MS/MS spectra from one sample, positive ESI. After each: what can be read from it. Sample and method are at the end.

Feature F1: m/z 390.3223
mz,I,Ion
57.0704,0.201,C4H9+
67.0546,0.333,C5H7+
69.0703,0.185,C5H9+
71.0859,0.186,C5H11+
81.0701,0.676,C6H9+
83.0857,0.221,C6H11+
95.0856,0.627,C7H11+
109.1013,0.470,C8H13+
121.1013,0.303,C9H13+
123.1169,0.330,C9H15+
133.1012,0.196,C10H13+
135.1169,0.198,C10H15+
149.0235,0.778,
149.0598,0.247,C9H9O2+
149.1326,0.185,C11H17+
161.1327,0.238,C12H17+
163.0755,0.357,C10H11O2+
163.1483,0.182,C12H19+
245.2265,0.851,C18H29+
263.2369,1.000,C18H31O+
264.2403,0.210,
337.2737,0.515,C21H37O3+ (loss of 2 H2O + NH3)
Call: Likely the lipid MG 18:1;O (C21H40O5, [M+NH4]+). RT = 242 s

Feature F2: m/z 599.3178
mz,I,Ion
57.0340,0.105,C3H5O+
57.0704,0.066,C4H9+
67.0546,0.073,C5H7+
69.0703,0.123,C5H9+
71.0859,0.067,C5H11+
81.0701,0.125,C6H9+
83.0857,0.108,C6H11+
87.0442,0.053,C4H7O2+
89.0598,0.152,C4H9O2+
93.0700,0.049,C7H9+
95.0856,0.118,C7H11+
97.1013,0.084,C7H13+
98.9843,0.115,H4O4P+
104.1071,0.080,
109.1013,0.084,C8H13+
121.1012,0.074,C9H13+
133.0860,0.072,C6H13O3+
135.1169,0.062,C10H15+
155.0105,0.306,C3H8O5P+
265.2528,0.068,C18H33O+
339.2898,1.000,C21H39O3+
340.2933,0.209,
Call: Likely the lipid LPI 18:1 (C27H51O12P, [M+H]+). RT = 250 s

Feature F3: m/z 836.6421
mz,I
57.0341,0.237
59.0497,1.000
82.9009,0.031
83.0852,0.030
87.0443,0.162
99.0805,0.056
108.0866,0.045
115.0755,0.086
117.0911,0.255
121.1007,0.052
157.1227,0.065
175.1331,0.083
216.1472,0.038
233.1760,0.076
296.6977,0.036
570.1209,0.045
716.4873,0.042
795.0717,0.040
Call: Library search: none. No formula scored well. Fragments with one fitting formula: 157.1227 C9H17O2+, 121.1007 C9H13+, 87.0443 C4H7O2+, 59.0497 C3H7O+, 57.0341 C3H5O+. RT = 397 s

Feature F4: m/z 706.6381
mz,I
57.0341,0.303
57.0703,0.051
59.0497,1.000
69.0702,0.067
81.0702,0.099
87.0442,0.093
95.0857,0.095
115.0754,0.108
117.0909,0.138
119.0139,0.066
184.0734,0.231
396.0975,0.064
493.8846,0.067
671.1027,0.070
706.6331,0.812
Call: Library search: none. Ranked ion formulas (unconfirmed): C44H84NO5+ 0.32. Fragments with one fitting formula: 95.0857 C7H11+, 87.0442 C4H7O2+, 81.0702 C6H9+, 69.0702 C5H9+, 59.0497 C3H7O+, 57.0703 C4H9+, 57.0341 C3H5O+. RT = 406 s

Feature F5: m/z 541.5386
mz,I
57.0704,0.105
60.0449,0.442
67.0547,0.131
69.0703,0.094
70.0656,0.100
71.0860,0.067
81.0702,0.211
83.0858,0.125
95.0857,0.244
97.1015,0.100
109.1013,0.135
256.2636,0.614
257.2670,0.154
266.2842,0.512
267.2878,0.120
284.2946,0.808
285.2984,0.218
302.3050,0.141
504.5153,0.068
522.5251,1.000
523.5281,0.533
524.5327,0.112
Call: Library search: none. No formula scored well. Losses from the precursor: H2O to 523.5281. Fragments with one fitting formula: 109.1013 C8H13+, 97.1015 C7H13+, 95.0857 C7H11+, 83.0858 C6H11+, 81.0702 C6H9+, 71.0860 C5H11+, 70.0656 C4H8N+, 69.0703 C5H9+, 67.0547 C5H7+, 60.0449 C2H6NO+, 57.0704 C4H9+. RT = 442 s

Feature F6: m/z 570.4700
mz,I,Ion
57.0705,0.339,C4H9+
59.0497,0.254,C3H7O+
71.0860,0.244,C5H11+
73.0290,0.130,C3H5O2+
81.0701,0.635,C6H9+
87.0443,0.278,C4H7O2+
89.0598,0.426,
93.0703,0.157,C7H9+
95.0493,0.324,C6H7O+
95.0856,0.300,C7H11+
97.0650,0.133,C6H9O+
107.0856,0.156,C8H11+
109.1013,0.246,C8H13+
119.0856,0.269,C9H11+
133.1015,0.291,C10H13+
145.1015,0.248,C11H13+
151.1118,0.906,C10H15O+
163.1120,0.278,C11H15O+
179.1069,0.338,C11H15O2+
261.1845,0.339,C17H25O2+
279.1954,0.336,C17H27O3+
383.3308,1.000,
Call: Tentative composition C33H64NO6+. A better scan would help confirm this. RT = 357 s

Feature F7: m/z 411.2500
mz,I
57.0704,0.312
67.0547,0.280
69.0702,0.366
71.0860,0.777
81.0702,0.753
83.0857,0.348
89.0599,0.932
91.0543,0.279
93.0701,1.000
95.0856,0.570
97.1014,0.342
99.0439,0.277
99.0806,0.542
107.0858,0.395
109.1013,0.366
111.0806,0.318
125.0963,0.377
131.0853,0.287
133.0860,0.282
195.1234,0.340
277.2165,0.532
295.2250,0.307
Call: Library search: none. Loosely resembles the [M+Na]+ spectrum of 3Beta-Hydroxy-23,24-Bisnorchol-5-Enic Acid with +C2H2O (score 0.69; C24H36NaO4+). Ranked ion formulas (unconfirmed): C21H35N2O6+ 0.35; C19H40O7P+ 0.17. Fragments with one fitting formula: 131.0853 C10H11+, 109.1013 C8H13+, 107.0858 C8H11+, 97.1014 C7H13+, 95.0856 C7H11+, 93.0701 C7H9+, 91.0543 C7H7+, 89.0599 C4H9O2+, 83.0857 C6H11+, 81.0702 C6H9+, 71.0860 C5H11+, 69.0702 C5H9+, 67.0547 C5H7+, 57.0704 C4H9+. Often a marker: 91.0543 (benzyl or tropylium), 89.0599 (polyethylene glycol unit); isomers are possible. RT = 242 s

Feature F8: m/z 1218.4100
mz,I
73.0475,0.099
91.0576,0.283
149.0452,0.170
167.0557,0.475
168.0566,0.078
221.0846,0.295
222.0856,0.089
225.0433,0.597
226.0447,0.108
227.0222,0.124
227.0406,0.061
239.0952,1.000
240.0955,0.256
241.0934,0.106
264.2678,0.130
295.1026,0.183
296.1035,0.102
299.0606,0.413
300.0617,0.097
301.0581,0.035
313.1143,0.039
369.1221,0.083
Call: Likely siloxane background ion. RT = 376 s

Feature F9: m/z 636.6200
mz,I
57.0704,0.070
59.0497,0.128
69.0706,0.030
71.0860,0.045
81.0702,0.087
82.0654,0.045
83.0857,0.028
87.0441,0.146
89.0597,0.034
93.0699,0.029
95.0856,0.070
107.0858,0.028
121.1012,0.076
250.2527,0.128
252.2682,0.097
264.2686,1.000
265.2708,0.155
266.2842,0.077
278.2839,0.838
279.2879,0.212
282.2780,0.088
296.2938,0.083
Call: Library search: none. No formula scored well. Fragments with one fitting formula: 121.1012 C9H13+, 95.0856 C7H11+, 87.0441 C4H7O2+, 81.0702 C6H9+, 59.0497 C3H7O+, 57.0704 C4H9+. RT = 358 s

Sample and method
Organism or sample type: Homo sapiens
Mass spectrometer: Q Exactive
Time: day 6
Extract: ethanol-water (9:1)
Material: feces
Method: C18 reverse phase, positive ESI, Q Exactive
